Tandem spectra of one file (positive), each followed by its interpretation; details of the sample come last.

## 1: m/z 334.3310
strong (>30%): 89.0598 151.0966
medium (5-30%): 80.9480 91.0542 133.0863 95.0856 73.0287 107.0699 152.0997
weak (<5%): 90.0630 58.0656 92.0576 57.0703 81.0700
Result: [M+NH4]+ of C19H40O3; a weak lead is 2-(2-pentadecoxyethoxy)ethanol, CCCCCCCCCCCCCCCOCCOCCO or something close to it. RT = 5.2 min.
Structure candidates for C19H40O3 [M+NH4]+, most likely first: 2-(2-pentadecoxyethoxy)ethanol, CCCCCCCCCCCCCCCOCCOCCO, p=51%; something else, p=49%
Peaks: 73.0287 C3H5O2+; 95.0856 C7H11+; 107.0699 C4H11O3+

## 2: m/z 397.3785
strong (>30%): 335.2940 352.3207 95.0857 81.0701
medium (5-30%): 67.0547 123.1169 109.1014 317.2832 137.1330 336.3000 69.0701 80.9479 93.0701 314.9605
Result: Neutral losses: C2H7N to 352.3207. By mass alone: 137.1330 C10H17+, 123.1169 C9H15+, 109.1014 C8H13+, 95.0857 C7H11+, 93.0701 C7H9+, 81.0701 C6H9+, 69.0701 C5H9+, 67.0547 C5H7+. Formula candidates: C24H49N2O2+, score 0.16. RT = 5.2 min

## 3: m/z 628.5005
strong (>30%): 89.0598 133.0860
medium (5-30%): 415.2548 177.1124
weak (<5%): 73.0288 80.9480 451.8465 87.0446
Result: [M+NH4]+ of C32H66O10; a weak lead is CCCCCCCCCCCCCCOCCOCCOCCOCCOCCOCCOCCOCCOCCO or something close to it. Likely class: Organooxygen compounds. RT = 5.3 min.
Structure candidates for C32H66O10 [M+NH4]+, most likely first: CCCCCCCCCCCCCCOCCOCCOCCOCCOCCOCCOCCOCCOCCO, p=66%; something else, p=34%
Peaks: 89.0598 C4H9O2+; 133.0860 C6H13O3+; 177.1124 C8H17O4+; 415.2548 C18H39O10+

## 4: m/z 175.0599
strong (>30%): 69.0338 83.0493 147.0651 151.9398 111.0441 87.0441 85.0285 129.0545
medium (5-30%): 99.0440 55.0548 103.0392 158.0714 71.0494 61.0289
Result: Likely formula C7H10O5 ([M+H]+, ion C7H11O5+). RT = 5.5 min.
Structure candidates, most likely first: O=COC1COC2C(O)COC12 as [M+H]+, p=41%; [2-(3,4-dihydroxyoxolan-2-yl)-2-hydroxyethyl] formate, O=COCC(O)C1OCC(O)C1O as [M+H-H2O]+, p=6%; 3,5,10,11-tetraoxatricyclo[6.2.1.02,6]undecan-7-ol, OC1C2COC(O2)C2OCOC12 as [M+H]+, p=6%; something else, p=47%
Peaks: 55.0548 C4H7+; 61.0289 C2H5O2+; 69.0338 C4H5O+; 71.0494 C4H7O+; 83.0493 C5H7O+ loss of C2H4O4; 85.0285 C4H5O2+ loss of C3H6O3; 87.0441 C4H7O2+ loss of C3H4O3; 99.0440 C5H7O2+ loss of C2H4O3; 103.0392 C4H7O3+ loss of C3H4O2; 111.0441 C6H7O2+ loss of CH2O2 + H2O; 129.0545 C6H9O3+ loss of CH2O2; 147.0651 C6H11O4+ loss of CO

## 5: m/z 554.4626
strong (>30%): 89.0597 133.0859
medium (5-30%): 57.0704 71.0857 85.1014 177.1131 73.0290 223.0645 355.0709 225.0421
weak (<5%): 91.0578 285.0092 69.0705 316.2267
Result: [M+NH4]+ of C29H60O8; a weak lead is CCCCCCCCCCCCCCCOCCOCCOCCOCCOCCOCCOCCO or something close to it. Likely class: Organooxygen compounds. RT = 5.7 min.
Structure candidates for C29H60O8 [M+NH4]+, most likely first: CCCCCCCCCCCCCCCOCCOCCOCCOCCOCCOCCOCCO, p=62%; something else, p=38%
Peaks: 57.0704 C4H9+; 71.0857 C5H11+; 73.0290 C3H5O2+; 85.1014 C6H13+

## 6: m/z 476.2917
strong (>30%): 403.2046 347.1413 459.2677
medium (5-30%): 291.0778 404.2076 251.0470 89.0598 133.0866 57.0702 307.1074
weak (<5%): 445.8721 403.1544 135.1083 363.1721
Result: Neutral losses: NH3 to 459.2677. By mass alone: 133.0866 C6H13O3+, 89.0598 C4H9O2+, 57.0702 C4H9+. RT = 5.7 min

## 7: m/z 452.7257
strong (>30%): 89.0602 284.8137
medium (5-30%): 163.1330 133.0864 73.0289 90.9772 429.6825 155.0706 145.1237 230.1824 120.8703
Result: By mass alone: 163.1330 C8H19O3+, 155.0706 C8H11O3+, 133.0864 C6H13O3+, 89.0602 C4H9O2+, 73.0289 C3H5O2+. Commonly read as 133.0864 (polyethylene glycol unit), 89.0602 (polyethylene glycol unit), though other structures fit. RT = 5.8 min

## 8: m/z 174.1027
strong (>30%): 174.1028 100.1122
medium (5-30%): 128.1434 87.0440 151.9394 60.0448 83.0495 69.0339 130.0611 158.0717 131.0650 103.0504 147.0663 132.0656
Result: By mass alone: 100.1122 C6H14N+. RT = 6.0 min

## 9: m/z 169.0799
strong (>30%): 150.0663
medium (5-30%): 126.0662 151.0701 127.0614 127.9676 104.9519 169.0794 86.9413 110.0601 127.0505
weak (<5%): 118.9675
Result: Likely formula C7H9N3O2 ([M+H]+, ion C7H10N3O2+). The selected precursor is its M+1 isotope peak. RT = 6.4 min

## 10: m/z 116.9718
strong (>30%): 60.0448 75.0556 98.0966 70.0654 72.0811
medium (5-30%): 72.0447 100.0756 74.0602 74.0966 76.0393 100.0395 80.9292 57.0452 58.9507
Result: Unassigned. RT = 6.5 min

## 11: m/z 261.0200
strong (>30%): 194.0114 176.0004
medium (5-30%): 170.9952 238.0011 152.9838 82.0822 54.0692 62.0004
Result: Formula candidates: C8H10ClN4O2S+, score 0.22. RT = 6.8 min

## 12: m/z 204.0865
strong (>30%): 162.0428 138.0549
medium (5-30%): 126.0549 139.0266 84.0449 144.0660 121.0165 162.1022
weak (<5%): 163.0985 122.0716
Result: Composition C8H14NO5+; not identified further. Likely class: Organooxygen compounds. RT = 7.2 min.
Peaks: 84.0449 C4H6NO+; 126.0549 C6H8NO2+ loss of C2H6O3; 138.0549 C7H8NO2+ loss of CH6O3; 139.0266 C6H5NO3+•; 144.0660 C6H10NO3+ loss of C2H4O2

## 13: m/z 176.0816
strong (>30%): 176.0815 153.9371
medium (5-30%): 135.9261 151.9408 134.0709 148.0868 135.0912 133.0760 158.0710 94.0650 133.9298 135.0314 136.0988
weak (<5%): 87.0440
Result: Ion formula probably C9H10N3O+. RT = 7.2 min

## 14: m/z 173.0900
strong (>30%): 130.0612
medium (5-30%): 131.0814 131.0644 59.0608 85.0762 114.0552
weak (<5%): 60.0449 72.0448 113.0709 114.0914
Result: Likely formula C7H12N2O3 ([M+H]+, ion C7H13N2O3+). RT = 7.3 min

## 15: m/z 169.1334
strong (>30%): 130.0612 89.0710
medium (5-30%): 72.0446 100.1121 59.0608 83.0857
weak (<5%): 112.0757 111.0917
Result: Ion formula probably C9H17N2O+. Much of the strong signal is not assigned to this ion. RT = 7.3 min

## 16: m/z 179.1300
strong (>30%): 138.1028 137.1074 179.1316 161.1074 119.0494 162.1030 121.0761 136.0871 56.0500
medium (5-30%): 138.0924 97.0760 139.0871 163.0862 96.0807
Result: Ion formula probably C9H15N4+. Another ion of the same compound would help confirm this. RT = 8.0 min.
Peaks: 56.0500 C3H6N+; 96.0807 C6H10N+ loss of C3H5N3; 97.0760 C5H9N2+ loss of C4H6N2; 121.0761 C7H9N2+ loss of C2H6N2; 136.0871 C7H10N3+ loss of C2H5N; 137.1074 C8H13N2+ loss of CH2N2; 138.1028 C7H12N3+ loss of C2H3N; 162.1030 C9H12N3+ loss of NH3

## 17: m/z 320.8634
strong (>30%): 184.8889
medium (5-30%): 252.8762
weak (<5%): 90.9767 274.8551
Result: Likely inorganic or metal-containing ion. RT = 8.2 min

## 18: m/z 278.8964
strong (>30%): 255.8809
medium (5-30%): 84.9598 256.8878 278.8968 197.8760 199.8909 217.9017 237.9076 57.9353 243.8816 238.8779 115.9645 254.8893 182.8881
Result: Likely inorganic or metal-containing ion. RT = 8.4 min

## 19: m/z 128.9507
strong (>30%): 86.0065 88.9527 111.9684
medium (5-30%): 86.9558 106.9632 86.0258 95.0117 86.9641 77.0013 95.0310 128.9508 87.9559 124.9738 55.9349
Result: Unknown. RT = 8.4 min

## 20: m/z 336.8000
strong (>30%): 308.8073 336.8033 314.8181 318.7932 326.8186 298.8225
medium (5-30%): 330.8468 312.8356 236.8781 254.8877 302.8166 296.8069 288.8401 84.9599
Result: Likely inorganic or metal-containing ion. RT = 8.6 min

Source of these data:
Source given for the study: environmental samples
Instrument: Q Exactive
Preparation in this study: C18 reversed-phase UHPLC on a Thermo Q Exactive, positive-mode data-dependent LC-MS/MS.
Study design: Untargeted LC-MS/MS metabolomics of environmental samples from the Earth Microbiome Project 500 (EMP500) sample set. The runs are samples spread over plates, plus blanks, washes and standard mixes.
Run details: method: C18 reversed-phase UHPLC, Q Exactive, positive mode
Project: EMP 500 Metabolomics
Tags: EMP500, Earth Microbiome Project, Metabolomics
